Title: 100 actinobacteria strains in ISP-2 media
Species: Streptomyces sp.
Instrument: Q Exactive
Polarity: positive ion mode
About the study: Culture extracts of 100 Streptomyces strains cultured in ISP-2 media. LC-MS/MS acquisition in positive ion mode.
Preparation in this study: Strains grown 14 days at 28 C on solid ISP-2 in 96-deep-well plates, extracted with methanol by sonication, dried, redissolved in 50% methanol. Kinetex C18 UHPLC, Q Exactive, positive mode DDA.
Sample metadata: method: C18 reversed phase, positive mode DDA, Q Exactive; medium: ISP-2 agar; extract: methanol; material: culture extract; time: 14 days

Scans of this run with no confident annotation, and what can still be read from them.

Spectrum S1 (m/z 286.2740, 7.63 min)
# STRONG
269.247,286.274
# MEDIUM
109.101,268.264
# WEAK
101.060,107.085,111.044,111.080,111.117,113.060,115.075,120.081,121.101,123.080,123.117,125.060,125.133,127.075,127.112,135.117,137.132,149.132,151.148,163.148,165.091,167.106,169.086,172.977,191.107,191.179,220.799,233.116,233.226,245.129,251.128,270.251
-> A weak lead: NAE 15:0, C17H35NO2, [M+H]+.

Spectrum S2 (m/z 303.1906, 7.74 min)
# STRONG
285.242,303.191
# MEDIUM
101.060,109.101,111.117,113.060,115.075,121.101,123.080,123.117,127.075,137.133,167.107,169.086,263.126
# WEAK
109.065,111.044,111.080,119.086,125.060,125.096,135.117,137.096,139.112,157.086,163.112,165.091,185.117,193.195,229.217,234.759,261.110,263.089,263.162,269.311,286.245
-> Small ions: 137.133 C10H17+, 123.117 C9H15+, 121.101 C9H13+, 115.075 C6H11O2+, 111.117 C8H15+, 111.080 C7H11O+, 109.101 C8H13+, 101.060 C5H9O2+.

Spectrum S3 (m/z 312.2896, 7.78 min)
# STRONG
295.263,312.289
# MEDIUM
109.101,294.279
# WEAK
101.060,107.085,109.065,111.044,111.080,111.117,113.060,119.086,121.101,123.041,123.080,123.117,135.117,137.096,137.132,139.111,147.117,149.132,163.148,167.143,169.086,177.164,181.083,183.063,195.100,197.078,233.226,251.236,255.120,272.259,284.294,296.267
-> Probably NAE 17:1, C19H37NO2, as [M+H]+.

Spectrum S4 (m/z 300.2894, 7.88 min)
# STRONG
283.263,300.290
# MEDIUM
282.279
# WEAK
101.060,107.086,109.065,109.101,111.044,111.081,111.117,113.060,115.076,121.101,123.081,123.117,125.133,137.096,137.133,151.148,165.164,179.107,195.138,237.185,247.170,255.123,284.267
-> Tentatively Palmitoylethanolamide, CCCCCCCCCCCCCCCC(=O)NCCO or a related isomer (C18H37NO2, [M+H]+). Likely class: Organonitrogen compounds.
Possible structures for C18H37NO2 [M+H]+ (probability): Palmitoylethanolamide, CCCCCCCCCCCCCCCC(=O)NCCO 69%; 2-aminoethyl hexadecanoate, CCCCCCCCCCCCCCCC(=O)OCCN 4%; something else 27%

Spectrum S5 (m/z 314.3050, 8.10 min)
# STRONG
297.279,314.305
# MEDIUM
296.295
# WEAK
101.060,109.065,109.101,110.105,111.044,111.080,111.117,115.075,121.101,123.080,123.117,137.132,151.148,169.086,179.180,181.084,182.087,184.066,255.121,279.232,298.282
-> Tentatively Heptadecanoyl Ethanolamide, CCCCCCCCCCCCCCCCC(=O)NCCO or a related isomer (C19H39NO2, [M+H]+). Likely class: Organonitrogen compounds.
Possible structures for C19H39NO2 [M+H]+ (probability): Heptadecanoyl Ethanolamide, CCCCCCCCCCCCCCCCC(=O)NCCO 65%; something else 35%

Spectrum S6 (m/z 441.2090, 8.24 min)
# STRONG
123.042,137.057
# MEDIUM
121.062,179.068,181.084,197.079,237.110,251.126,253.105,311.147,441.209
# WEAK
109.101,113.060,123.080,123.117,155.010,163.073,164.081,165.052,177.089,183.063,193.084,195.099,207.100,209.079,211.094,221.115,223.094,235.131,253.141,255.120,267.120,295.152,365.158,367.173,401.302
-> C20H34NaO9+; most likely C20H34O9 as [M+Na]+. No structure assigned.

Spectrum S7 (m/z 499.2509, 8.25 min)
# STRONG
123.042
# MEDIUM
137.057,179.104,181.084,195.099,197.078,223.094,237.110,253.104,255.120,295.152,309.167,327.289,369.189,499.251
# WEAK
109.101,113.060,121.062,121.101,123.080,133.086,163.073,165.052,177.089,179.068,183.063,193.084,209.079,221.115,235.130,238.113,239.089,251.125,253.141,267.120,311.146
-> C23H40NaO10+; most likely C23H40O10 as [M+Na]+. No structure assigned. A better scan would help confirm this.

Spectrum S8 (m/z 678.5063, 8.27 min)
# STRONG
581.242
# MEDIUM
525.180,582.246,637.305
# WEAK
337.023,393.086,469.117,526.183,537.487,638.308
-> Composition C36H73NO8P+; not identified further. Some main peaks are unassigned, so the spectrum may be mixed.
